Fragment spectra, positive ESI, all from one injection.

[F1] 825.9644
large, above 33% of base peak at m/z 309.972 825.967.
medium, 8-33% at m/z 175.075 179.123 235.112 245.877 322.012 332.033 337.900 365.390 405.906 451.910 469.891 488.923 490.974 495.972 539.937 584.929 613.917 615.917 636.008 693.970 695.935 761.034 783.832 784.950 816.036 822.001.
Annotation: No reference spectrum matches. Formula: undetermined. Retention time: 1.8 min.

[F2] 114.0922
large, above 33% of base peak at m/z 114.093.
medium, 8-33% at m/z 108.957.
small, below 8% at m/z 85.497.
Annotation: Ion formula probably C6H12NO+. Another ion of the same compound would help confirm this. Retention time: 3.7 min.

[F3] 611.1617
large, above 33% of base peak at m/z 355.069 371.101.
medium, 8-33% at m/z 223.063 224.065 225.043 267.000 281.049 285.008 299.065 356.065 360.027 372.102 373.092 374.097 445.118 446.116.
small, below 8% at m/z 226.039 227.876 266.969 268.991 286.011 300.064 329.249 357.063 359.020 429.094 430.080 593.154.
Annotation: Reads as siloxane background ion. Retention time: 8.2 min.

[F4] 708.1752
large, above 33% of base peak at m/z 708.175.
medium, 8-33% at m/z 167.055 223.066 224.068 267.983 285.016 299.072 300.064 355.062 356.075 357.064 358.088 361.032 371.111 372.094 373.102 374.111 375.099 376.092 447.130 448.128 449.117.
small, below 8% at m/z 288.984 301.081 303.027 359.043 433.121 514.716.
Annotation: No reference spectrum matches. Tentative formulas, best first: C31H34NO18+ 0.14. Retention time: 8.7 min.

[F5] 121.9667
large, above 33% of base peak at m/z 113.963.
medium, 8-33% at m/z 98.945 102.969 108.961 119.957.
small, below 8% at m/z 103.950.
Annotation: Reads as inorganic or metal-containing ion. A better scan would help confirm this. Retention time: 10.0 min.

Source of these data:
Acquired on: maXis
Study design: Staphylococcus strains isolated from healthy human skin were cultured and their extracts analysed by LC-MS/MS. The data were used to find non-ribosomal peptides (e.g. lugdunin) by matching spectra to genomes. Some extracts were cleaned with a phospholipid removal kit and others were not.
Run type: blank
Title: Staphylococcus healthy skin isolates
Accession: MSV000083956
